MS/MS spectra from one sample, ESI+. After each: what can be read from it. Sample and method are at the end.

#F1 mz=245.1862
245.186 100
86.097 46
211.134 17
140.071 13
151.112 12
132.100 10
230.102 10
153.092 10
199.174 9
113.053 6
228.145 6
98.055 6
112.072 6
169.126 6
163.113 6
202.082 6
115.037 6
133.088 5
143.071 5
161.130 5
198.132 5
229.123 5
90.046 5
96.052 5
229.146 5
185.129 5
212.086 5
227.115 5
The ion is C12H25N2O3+. A better scan would help confirm this. Eluted at 135 s.

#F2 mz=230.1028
140.072 100 C7H10NO2+ loss of C3H6O3
212.093 28 C10H14NO4+ loss of H2O
188.095 22
141.077 20
230.101 14 C10H16NO5+ precursor
172.141 13
213.094 11
112.078 10
214.140 10
153.085 10
125.072 9
142.086 9 C7H12NO2+ loss of C3H4O3
99.000 8
170.055 8
100.114 8
185.115 8
197.114 8
213.120 8
143.108 7 C8H15O2+ loss of C2HNO3
211.107 7
212.115 7
95.043 7
149.098 7
184.135 7
181.100 7
188.006 7
165.090 6
170.082 6 C8H12NO3+ loss of C2H4O2
Best ion formula, uncertain: C10H16NO5+. (p = 0.57). Eluted at 135 s.

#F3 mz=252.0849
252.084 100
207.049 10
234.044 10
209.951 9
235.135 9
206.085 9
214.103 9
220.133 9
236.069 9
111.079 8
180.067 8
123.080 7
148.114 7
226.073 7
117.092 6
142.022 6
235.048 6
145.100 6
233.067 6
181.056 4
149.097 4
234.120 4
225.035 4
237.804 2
Best ion formula, uncertain: C10H15NNaO5+. Another ion of the same compound would help confirm this. Eluted at 137 s.

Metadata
Sample origin: Homo sapiens
MS platform: maXis
Time: Week 9
Material: skin swab, lower back
Clinical group: healthy
Method: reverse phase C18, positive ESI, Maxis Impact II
Title: Lululemon clothes study
